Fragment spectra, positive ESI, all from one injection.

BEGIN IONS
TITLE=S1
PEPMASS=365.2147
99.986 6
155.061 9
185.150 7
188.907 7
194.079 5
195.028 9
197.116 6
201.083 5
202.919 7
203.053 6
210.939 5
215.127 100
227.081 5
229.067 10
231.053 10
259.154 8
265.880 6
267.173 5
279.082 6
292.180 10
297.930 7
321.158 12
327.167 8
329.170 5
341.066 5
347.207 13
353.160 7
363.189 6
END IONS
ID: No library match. Tentative formulas, best first: C17H33O8+ (34% of fragment height). Retention time: 3.6 min.

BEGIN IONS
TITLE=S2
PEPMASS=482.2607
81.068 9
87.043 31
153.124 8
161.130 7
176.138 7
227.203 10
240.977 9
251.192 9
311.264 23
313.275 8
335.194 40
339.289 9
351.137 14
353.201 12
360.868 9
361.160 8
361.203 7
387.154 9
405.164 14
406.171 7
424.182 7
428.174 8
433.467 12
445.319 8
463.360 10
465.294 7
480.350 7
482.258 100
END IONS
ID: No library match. No confident formula. Small ions: 87.043 C4H7O2+. Retention time: 5.3 min.

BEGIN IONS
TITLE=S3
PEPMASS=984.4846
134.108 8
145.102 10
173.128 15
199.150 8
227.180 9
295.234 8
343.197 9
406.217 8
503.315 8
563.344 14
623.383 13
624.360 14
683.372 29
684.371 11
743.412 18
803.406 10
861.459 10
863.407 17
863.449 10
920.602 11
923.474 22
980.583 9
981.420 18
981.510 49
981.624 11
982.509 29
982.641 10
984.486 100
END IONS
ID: Ion formula probably C47H76NaO20+. The selected precursor is its M+1 isotope peak. Retention time: 6.6 min.

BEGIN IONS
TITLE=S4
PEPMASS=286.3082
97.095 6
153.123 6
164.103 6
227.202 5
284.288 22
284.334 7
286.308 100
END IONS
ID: Ion formula probably C18H40NO+. A better scan would help confirm this. Retention time: 7.8 min.

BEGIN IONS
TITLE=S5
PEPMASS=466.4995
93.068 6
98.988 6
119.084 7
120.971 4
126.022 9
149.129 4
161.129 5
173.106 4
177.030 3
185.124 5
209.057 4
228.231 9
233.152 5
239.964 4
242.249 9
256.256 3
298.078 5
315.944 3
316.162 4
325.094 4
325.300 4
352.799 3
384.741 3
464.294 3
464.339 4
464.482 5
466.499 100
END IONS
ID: Ion formula probably C31H64NO+. Retention time: 8.2 min.

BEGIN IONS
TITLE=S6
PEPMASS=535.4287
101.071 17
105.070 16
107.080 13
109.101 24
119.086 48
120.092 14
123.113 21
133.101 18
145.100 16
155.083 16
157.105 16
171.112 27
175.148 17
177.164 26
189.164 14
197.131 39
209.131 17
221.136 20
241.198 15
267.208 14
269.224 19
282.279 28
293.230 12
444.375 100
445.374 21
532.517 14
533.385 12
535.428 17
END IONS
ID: Ion formula probably C40H55+. Retention time: 10.1 min.
Peak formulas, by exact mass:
105.070 = C8H9+
109.101 = C8H13+
119.086 = C9H11+
120.092 = C9H12+•
133.101 = C10H13+
145.100 = C11H13+
175.148 = C13H19+
177.164 = C13H21+
189.164 = C14H21+
197.131 = C15H17+
209.131 = C16H17+
444.375 = C33H48+•
535.428 = C40H55+ precursor

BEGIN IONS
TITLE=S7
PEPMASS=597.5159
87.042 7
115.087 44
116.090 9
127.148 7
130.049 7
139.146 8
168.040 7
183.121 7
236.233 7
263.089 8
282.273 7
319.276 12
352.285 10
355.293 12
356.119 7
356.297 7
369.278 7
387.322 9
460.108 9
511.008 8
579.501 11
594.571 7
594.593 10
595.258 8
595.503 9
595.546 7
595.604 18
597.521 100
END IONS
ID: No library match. No confident formula. Small ions: 130.049 C5H8NO3+, 127.148 C9H19+, 115.087 C5H11N2O+. Retention time: 10.2 min.

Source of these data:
Source: Homo sapiens
Mass spectrometer: maXis
Study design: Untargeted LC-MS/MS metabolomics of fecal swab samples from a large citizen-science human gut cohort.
Material: feces
Extract: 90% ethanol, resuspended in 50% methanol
Clinical group: healthy
Title: AmericanGut3K dataset
